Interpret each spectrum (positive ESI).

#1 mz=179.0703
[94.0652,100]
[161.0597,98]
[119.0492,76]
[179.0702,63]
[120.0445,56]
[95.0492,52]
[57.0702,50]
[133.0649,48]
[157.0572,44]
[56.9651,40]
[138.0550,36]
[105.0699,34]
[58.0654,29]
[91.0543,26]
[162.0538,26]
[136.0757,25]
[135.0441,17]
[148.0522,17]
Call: C10H11O3+; most likely C10H10O3 as [M+H]+. No structure assigned. tR 2.2 min.

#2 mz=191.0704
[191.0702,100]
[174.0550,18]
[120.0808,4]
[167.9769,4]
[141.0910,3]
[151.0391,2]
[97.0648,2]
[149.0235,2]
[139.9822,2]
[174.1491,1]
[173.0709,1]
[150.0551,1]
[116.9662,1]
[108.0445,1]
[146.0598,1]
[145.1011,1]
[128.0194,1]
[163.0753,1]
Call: Small ions: 141.0910 C8H13O2+, 97.0648 C6H9O+. Formula: undetermined. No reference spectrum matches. tR 2.2 min.

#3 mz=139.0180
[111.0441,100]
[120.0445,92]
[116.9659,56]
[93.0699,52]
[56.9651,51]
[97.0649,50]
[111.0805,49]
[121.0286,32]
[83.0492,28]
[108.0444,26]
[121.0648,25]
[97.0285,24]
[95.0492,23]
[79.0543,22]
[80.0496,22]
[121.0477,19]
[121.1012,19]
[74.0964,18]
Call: Formula: undetermined. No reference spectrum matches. tR 2.2 min.

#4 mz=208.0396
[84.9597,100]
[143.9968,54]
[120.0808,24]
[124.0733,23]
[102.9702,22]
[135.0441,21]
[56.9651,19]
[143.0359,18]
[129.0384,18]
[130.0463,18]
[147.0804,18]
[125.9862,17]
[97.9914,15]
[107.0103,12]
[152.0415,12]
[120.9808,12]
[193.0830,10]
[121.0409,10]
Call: Reads as inorganic or metal-containing ion. This scan alone may not settle the call. tR 2.2 min.

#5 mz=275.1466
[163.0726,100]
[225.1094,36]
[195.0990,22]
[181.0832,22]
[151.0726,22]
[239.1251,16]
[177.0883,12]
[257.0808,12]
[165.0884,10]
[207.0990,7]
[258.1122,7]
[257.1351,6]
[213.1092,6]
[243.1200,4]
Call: Tentative composition C9H19N6O4+. This ion alone may not settle the call. tR 2.2 min.
Peak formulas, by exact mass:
- m/z 163.0726 C6H7N6+ loss of C3H12O4
- m/z 165.0884 C6H9N6+ loss of C3H10O4
- m/z 177.0883 C7H9N6+ loss of C2H10O4
- m/z 181.0832 C6H9N6O+ loss of C3H10O3
- m/z 195.0990 C7H11N6O+ loss of C2H8O3
- m/z 207.0990 C8H11N6O+ loss of CH8O3
- m/z 213.1092 C7H13N6O2+ loss of C2H6O2
- m/z 225.1094 C8H13N6O2+ loss of CH6O2
- m/z 239.1251 C9H15N6O2+ loss of 2 H2O
- m/z 243.1200 C8H15N6O3+ loss of CH4O
- m/z 257.1351 C9H17N6O3+ loss of H2O

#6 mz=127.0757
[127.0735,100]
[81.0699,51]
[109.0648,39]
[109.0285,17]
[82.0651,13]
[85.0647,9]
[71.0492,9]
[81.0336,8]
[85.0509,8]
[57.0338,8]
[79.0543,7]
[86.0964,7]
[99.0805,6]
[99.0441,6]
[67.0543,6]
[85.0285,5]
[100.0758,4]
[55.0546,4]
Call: Neutral losses: H2O to 109.0648, C2H2O to 85.0647, CH2O2 to 81.0699, C2H6O to 81.0336. Small ions: 109.0648 C7H9O+, 99.0805 C6H11O+, 99.0441 C5H7O2+, 85.0647 C5H9O+, 85.0285 C4H5O2+, 82.0651 C5H8N+, 81.0699 C6H9+, 81.0336 C5H5O+, 79.0543 C6H7+, 71.0492 C4H7O+, 67.0543 C5H7+, 57.0338 C3H5O+, 55.0546 C4H7+. Formula: undetermined. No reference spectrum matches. tR 2.2 min.

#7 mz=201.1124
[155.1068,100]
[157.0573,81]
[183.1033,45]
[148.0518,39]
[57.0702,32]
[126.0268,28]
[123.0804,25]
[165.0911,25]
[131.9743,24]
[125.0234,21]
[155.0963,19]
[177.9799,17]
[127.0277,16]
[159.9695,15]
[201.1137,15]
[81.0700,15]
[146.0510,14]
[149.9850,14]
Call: C10H17O4+; most likely C10H16O4 as [M+H]+. No structure assigned. tR 2.3 min.

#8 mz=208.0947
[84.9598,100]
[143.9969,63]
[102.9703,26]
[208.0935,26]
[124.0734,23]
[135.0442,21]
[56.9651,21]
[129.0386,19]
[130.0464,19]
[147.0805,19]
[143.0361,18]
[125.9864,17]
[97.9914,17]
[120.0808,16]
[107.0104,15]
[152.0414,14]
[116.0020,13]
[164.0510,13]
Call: Tentative composition C9H15NNaO3+. This ion alone may not settle the call. Much of the strong signal is not assigned to this ion. tR 2.3 min.

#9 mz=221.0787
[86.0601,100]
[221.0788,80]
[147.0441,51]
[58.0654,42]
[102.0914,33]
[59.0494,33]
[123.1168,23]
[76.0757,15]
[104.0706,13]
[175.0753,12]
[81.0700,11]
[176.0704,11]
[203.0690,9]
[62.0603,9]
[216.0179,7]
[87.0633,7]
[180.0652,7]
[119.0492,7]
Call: Ion formula C10H14NaO4+; adduct and structure open. This scan alone may not settle the call. Much of the strong signal is not assigned to this ion. tR 2.3 min.

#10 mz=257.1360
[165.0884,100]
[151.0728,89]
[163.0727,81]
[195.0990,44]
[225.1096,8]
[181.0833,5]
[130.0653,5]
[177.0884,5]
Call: Tentative composition C9H17N6O3+. tR 2.3 min.
Peak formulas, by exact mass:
- m/z 163.0727 C6H7N6+ loss of C3H10O3
- m/z 165.0884 C6H9N6+ loss of C3H8O3
- m/z 177.0884 C7H9N6+ loss of C2H8O3
- m/z 181.0833 C6H9N6O+ loss of C3H8O2
- m/z 195.0990 C7H11N6O+ loss of C2H6O2
- m/z 225.1096 C8H13N6O2+ loss of CH4O
Possible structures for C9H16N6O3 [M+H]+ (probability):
- COCNc1nc(NCC=O)nc(NCOC)n1 (11%)
- N-[4,6-bis(methoxymethylamino)-1,3,5-triazin-2-yl]acetamide, COCNc1nc(NCOC)nc(NC(C)=O)n1 (5%)
- other (84%)

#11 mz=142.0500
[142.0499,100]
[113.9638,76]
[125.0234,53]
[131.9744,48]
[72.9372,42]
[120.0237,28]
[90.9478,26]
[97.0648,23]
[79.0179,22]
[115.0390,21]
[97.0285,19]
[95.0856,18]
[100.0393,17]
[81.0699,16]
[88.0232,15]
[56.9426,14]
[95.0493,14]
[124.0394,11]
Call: Ion formula C6H8NO3+; adduct and structure open. This scan alone may not settle the call. tR 2.3 min.

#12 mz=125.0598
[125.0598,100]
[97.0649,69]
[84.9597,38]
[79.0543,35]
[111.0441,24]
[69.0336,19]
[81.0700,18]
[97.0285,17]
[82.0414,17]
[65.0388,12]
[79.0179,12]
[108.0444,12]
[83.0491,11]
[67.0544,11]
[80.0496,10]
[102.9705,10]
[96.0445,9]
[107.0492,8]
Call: C7H9O2+; most likely C7H8O2 as [M+H]+. No structure assigned. tR 2.3 min.
Peak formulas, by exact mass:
- m/z 65.0388 C5H5+ loss of C2H4O2
- m/z 67.0544 C5H7+ loss of C2H2O2
- m/z 69.0336 C4H5O+ loss of C3H4O
- m/z 79.0179 C5H3O+ loss of C2H6O
- m/z 79.0543 C6H7+ loss of CH2O2
- m/z 81.0700 C6H9+ loss of CO2
- m/z 83.0491 C5H7O+ loss of C2H2O
- m/z 97.0285 C5H5O2+ loss of C2H4
- m/z 97.0649 C6H9O+ loss of CO
- m/z 107.0492 C7H7O+ loss of H2O
- m/z 111.0441 C6H7O2+ loss of CH2
- m/z 125.0598 C7H9O2+ precursor
Possible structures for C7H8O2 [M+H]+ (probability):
- Methylhydroquinone, Cc1cc(O)ccc1O (5%)
- Gastrodigenin, OCc1ccc(O)cc1 (4%)
- 3-hydroxybenzyl alcohol, OCc1cccc(O)c1 (4%)
- other (87%)

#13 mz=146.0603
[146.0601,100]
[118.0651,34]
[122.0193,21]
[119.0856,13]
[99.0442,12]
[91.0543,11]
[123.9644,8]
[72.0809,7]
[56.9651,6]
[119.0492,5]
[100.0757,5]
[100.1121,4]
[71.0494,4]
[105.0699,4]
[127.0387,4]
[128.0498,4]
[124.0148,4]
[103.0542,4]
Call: Tentative composition C9H8NO+. tR 2.4 min.

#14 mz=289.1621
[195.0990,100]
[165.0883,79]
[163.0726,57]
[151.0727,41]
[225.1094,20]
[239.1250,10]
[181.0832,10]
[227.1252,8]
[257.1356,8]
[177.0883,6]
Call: Tentatively COCNc1nc(NCOC)nc(N(CO)COC)n1 or a related isomer (C10H20N6O4, [M+H]+). Class: Organooxygen compounds. tR 2.4 min.
Peak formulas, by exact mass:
- m/z 177.0883 C7H9N6+ loss of C3H12O4
- m/z 195.0990 C7H11N6O+ loss of C3H10O3
- m/z 225.1094 C8H13N6O2+ loss of C2H8O2
- m/z 227.1252 C8H15N6O2+ loss of C2H6O2
- m/z 239.1250 C9H15N6O2+ loss of CH6O2
- m/z 257.1356 C9H17N6O3+ loss of CH4O
Possible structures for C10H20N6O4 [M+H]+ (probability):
- COCNc1nc(NCOC)nc(N(CO)COC)n1 (33%)
- COCN(CO)c1nc(N)nc(N(COC)COC)n1 (23%)
- other (44%)

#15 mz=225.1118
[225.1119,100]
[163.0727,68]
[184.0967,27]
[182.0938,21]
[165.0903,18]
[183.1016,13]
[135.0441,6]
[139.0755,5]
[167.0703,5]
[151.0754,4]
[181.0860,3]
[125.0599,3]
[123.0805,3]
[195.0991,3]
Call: Ion formula C12H17O4+; adduct and structure open. This scan alone may not settle the call. tR 2.4 min.

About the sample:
Organism listed for the study: Alternaria
Acquired on: Q Exactive
Sample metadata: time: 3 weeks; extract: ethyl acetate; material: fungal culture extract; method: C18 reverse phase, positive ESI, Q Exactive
Title: Chemical and Genetic Fungal Diversity
Tags: LCMS, ALTERNARIA
MassIVE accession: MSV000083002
